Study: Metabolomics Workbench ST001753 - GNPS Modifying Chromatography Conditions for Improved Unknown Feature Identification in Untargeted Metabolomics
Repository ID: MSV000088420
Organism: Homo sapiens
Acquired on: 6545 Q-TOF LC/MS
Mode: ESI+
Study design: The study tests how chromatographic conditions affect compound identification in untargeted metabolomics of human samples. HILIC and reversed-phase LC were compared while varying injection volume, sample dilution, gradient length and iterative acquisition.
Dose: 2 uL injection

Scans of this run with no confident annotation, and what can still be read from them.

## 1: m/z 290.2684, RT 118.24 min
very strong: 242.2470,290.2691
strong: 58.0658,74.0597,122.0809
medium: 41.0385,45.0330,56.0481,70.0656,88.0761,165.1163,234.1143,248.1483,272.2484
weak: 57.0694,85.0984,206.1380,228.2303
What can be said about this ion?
[M+H]+ of C16H35NO3; a weak lead is N,N-bis(2-hydroxyethyl)dodecan-1-amine oxide, CCCCCCCCCCCC[N+]([O-])(CCO)CCO or something close to it. Likely class: Organonitrogen compounds.
Ranked candidates for C16H35NO3 [M+H]+: N,N-bis(2-hydroxyethyl)dodecan-1-amine oxide, CCCCCCCCCCCC[N+]([O-])(CCO)CCO: 0.29; other: 0.71
Peaks: 41.0385 C3H5+; 45.0330 C2H5O+; 57.0694 C4H9+; 58.0658 C3H8N+; 70.0656 C4H8N+; 74.0597 C3H8NO+; 88.0761 C4H10NO+; 122.0809 C4H12NO3+ loss of C12H24; 242.2470 C15H32NO+ loss of CH4O2; 290.2691 C16H36NO3+ precursor

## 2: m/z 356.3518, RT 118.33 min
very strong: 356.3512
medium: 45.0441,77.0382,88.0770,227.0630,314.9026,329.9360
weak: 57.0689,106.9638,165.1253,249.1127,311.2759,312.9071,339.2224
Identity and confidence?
Ion formula probably C22H46NO2+.

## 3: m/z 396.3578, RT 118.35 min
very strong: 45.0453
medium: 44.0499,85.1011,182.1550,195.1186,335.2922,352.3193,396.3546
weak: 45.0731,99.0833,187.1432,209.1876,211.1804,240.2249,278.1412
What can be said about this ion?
Ranked ion formulas (unconfirmed): C23H46N3O2+ (69% of fragment height). Top candidate: [M+H]+ of C23H45N3O2. If C23H46N3O2+: fragment formulas: 352.3193 C22H42NO2+, 211.1804 C12H23N2O+, 85.1011 C6H13+, 44.0499 C2H6N+. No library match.

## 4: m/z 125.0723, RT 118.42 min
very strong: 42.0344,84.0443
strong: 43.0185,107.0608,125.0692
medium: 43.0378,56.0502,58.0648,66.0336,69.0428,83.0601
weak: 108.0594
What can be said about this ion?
Mass differences fit H2O to 107.0608. Fragments with one fitting formula: 84.0443 C4H6NO+, 83.0601 C4H7N2+, 66.0336 C4H4N+, 58.0648 C3H8N+, 56.0502 C3H6N+, 43.0185 C2H3O+, 42.0344 C2H4N+. No formula scored well. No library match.

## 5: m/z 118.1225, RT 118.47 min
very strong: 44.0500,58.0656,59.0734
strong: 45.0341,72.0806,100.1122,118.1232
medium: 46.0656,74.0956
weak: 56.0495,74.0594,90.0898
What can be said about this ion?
[M+H]+ of C6H15NO, probably N,N-Diethylethanolamine, CCN(CC)CCO. Likely class: Organonitrogen compounds.
Ranked candidates for C6H15NO [M+H]+: N,N-Diethylethanolamine, CCN(CC)CCO: 0.80; other: 0.20
Peaks: 44.0500 C2H6N+ loss of C4H10O; 45.0341 C2H5O+ loss of C4H11N; 46.0656 C2H8N+ loss of C4H8O; 58.0656 C3H8N+ loss of C3H8O; 72.0806 C4H10N+ loss of C2H6O; 74.0956 C4H12N+ loss of C2H4O; 100.1122 C6H14N+ loss of H2O; 118.1232 C6H16NO+ precursor

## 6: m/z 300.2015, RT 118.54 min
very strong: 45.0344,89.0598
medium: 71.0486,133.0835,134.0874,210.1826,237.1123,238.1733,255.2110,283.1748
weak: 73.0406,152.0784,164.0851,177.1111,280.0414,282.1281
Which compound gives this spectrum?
[M+NH4]+ of C12H26O7, probably Hexaethylene glycol, OCCOCCOCCOCCOCCOCCO.
Ranked candidates for C12H26O7 [M+NH4]+: Hexaethylene glycol, OCCOCCOCCOCCOCCOCCO: 0.88; other: 0.12
Peaks: 45.0344 C2H5O+; 71.0486 C4H7O+; 89.0598 C4H9O2+ (*CCOCCO); 283.1748 C12H27O7+ loss of NH3

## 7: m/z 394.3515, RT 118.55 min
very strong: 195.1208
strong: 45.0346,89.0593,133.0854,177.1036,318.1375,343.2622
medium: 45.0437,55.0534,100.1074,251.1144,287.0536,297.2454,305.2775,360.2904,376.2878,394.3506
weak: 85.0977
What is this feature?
Ion formula C21H48NO5+; adduct and structure open. A better scan would help confirm this.

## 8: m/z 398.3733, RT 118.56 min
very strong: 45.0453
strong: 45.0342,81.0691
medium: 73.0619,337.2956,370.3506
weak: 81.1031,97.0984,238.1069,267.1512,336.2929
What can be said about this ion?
Ranked ion formulas (unconfirmed): C23H48N3O2+ (61% of fragment height). Top candidate: [M+H]+ of C23H47N3O2. If C23H48N3O2+: main product ions: 81.0691 C6H9+, 45.0342 C2H5O+. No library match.

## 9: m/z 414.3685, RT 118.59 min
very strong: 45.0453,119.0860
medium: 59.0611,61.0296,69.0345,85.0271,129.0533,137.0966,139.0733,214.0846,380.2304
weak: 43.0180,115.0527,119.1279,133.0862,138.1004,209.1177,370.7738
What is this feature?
Fragments with one fitting formula: 137.0966 C9H13O+, 119.0860 C9H11+, 59.0611 C2H7N2+. Ranked ion formulas (unconfirmed): C23H48N3O3+ (72% of fragment height). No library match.

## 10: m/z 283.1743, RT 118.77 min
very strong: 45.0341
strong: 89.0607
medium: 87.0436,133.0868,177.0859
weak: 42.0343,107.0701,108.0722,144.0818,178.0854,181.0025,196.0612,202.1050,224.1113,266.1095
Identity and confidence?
Ion formula probably C12H27O7+. This ion alone may not settle the call.
Peaks: 45.0341 C2H5O+; 87.0436 C4H7O2+ loss of C8H20O5

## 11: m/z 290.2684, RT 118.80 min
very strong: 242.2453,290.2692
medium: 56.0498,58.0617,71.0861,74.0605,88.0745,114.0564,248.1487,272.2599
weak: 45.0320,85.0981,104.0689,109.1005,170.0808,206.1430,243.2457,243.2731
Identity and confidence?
Ion formula C16H36NO3+; adduct and structure open. A better scan would help confirm this. Much of the strong signal is not assigned to this ion.

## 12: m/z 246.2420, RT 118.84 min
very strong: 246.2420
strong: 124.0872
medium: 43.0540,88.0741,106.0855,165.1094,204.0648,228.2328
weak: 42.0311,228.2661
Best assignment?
Ion formula C14H32NO2+; adduct and structure open.

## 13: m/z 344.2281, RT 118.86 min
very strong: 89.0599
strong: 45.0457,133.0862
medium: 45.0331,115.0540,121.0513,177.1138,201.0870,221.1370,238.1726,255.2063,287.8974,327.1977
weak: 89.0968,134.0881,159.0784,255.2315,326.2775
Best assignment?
Tentatively heptaethylene glycol, OCCOCCOCCOCCOCCOCCOCCO (C14H30O8, [M+NH4]+). A better scan would help confirm this.
Ranked candidates for C14H30O8 [M+NH4]+: heptaethylene glycol, OCCOCCOCCOCCOCCOCCOCCO: 0.52; other: 0.48
Peaks: 45.0331 C2H5O+; 89.0599 C4H9O2+; 115.0540 C9H7+; 133.0862 C6H13O3+

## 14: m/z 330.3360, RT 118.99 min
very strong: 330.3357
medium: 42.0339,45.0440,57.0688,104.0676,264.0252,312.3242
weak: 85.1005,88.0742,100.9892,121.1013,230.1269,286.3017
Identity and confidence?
Ion formula probably C20H44NO2+.

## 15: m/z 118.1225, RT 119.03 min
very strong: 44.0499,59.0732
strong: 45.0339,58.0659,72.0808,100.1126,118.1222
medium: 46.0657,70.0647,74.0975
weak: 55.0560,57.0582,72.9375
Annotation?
[M+H]+ of C6H15NO, probably N,N-Diethylethanolamine, CCN(CC)CCO. Likely class: Organonitrogen compounds.
Ranked candidates for C6H15NO [M+H]+: N,N-Diethylethanolamine, CCN(CC)CCO: 0.80; other: 0.20
Peaks: 44.0499 C2H6N+ loss of C4H10O; 45.0339 C2H5O+ loss of C4H11N; 46.0657 C2H8N+ loss of C4H8O; 58.0659 C3H8N+ loss of C3H8O; 70.0647 C4H8N+ loss of C2H8O; 72.0808 C4H10N+ loss of C2H6O; 100.1126 C6H14N+ loss of H2O; 118.1222 C6H16NO+ precursor

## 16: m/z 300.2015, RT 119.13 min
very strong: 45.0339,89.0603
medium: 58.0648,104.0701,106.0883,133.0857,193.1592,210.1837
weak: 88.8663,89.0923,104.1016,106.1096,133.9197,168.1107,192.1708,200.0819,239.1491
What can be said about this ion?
[M+NH4]+ of C12H26O7, probably Hexaethylene glycol, OCCOCCOCCOCCOCCOCCO.
Ranked candidates for C12H26O7 [M+NH4]+: Hexaethylene glycol, OCCOCCOCCOCCOCCOCCO: 0.88; other: 0.12
Peaks: 45.0339 C2H5O+; 89.0603 C4H9O2+ (*CCOCCO); 133.0857 C6H13O3+ (*CCOCCOCCO); 239.1491 C10H23O6+ (*OCCOCCOCCOCCOCCO)

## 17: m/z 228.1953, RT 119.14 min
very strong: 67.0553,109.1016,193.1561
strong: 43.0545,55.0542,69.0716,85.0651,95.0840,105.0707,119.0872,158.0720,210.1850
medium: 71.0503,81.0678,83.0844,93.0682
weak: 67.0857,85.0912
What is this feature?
Ion formula C13H26NO2+; adduct and structure open.

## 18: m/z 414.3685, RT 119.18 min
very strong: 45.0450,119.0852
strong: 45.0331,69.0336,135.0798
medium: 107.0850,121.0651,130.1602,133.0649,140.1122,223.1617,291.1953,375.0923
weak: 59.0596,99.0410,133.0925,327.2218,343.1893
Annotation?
Ranked ion formulas (unconfirmed): C23H48N3O3+ (68% of fragment height). Top candidate: [M+H]+ of C23H47N3O3. If C23H48N3O3+: peaks explained: 135.0798 C9H11O+, 133.0649 C9H9O+, 121.0651 C8H9O+, 119.0852 C9H11+, 107.0850 C8H11+, 69.0336 C4H5O+, 45.0331 C2H5O+. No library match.

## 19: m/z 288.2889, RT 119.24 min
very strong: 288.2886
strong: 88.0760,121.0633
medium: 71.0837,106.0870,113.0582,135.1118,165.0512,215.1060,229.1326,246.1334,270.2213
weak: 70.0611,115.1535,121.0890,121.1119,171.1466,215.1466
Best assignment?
Ion formula probably C17H38NO2+.

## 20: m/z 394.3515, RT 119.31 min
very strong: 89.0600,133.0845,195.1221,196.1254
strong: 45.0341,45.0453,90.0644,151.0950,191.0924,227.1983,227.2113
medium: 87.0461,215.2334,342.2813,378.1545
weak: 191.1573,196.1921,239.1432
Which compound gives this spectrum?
Ion formula probably C21H48NO5+.

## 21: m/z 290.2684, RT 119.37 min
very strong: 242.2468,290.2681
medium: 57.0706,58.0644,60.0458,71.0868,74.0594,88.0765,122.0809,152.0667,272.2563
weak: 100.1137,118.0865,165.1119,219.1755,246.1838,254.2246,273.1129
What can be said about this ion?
Likely formula C16H35NO3 ([M+H]+, ion C16H36NO3+).
Ranked candidates: hydroxyhexadecanoate, CCCCCCCCCCCCCCC(O)C(=O)O as [M+NH4]+: 0.06; N,N-bis(2-hydroxyethyl)dodecan-1-amine oxide, CCCCCCCCCCCC[N+]([O-])(CCO)CCO as [M+H]+: 0.05; other: 0.89
Peaks: 57.0706 C4H9+; 58.0644 C3H8N+; 74.0594 C3H8NO+; 118.0865 C5H12NO2+ loss of C11H24O; 122.0809 C4H12NO3+ loss of C12H24; 242.2468 C15H32NO+ loss of CH4O2; 272.2563 C16H34NO2+ loss of H2O; 290.2681 C16H36NO3+ precursor

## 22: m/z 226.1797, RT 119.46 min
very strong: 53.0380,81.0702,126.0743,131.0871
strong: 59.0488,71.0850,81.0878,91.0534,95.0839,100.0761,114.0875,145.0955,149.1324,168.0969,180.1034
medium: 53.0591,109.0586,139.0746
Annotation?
Ion formula probably C13H24NO2+.
Peaks: 53.0380 C4H5+ loss of C9H19NO2; 59.0488 C3H7O+ loss of C10H17NO; 71.0850 C5H11+ loss of C8H13NO2; 81.0702 C6H9+ loss of C7H15NO2; 91.0534 C7H7+ loss of C6H17NO2; 100.0761 C5H10NO+ loss of C8H14O; 139.0746 C8H11O2+ loss of C5H13N; 149.1324 C11H17+ loss of C2H7NO2

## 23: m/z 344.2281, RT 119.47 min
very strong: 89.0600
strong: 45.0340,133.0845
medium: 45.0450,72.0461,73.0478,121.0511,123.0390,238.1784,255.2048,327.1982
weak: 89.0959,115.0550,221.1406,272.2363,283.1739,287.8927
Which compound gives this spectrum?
[M+NH4]+ of C14H30O8, probably heptaethylene glycol, OCCOCCOCCOCCOCCOCCOCCO. Likely class: Organooxygen compounds. A better scan would help confirm this.
Ranked candidates for C14H30O8 [M+NH4]+: heptaethylene glycol, OCCOCCOCCOCCOCCOCCOCCO: 0.83; other: 0.17
Peaks: 45.0340 C2H5O+; 89.0600 C4H9O2+ (*CCOCCO); 283.1739 C12H27O7+ (*OCCOCCOCCOCCOCCOCCO)

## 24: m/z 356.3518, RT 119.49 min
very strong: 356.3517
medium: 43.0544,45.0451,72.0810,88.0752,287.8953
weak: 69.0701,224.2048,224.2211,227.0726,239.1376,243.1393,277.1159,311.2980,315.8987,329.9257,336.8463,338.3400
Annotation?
Ion formula probably C22H46NO2+.

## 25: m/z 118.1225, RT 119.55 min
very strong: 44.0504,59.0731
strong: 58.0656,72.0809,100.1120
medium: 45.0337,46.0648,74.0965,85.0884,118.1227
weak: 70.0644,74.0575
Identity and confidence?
[M+H]+ of C6H15NO, probably N,N-Diethylethanolamine, CCN(CC)CCO.
Ranked candidates for C6H15NO [M+H]+: N,N-Diethylethanolamine, CCN(CC)CCO: 0.80; other: 0.20
Peaks: 45.0337 C2H5O+ loss of C4H11N; 46.0648 C2H8N+ loss of C4H8O; 58.0656 C3H8N+ loss of C3H8O; 72.0809 C4H10N+ loss of C2H6O; 74.0965 C4H12N+ loss of C2H4O; 100.1120 C6H14N+ loss of H2O; 118.1227 C6H16NO+ precursor
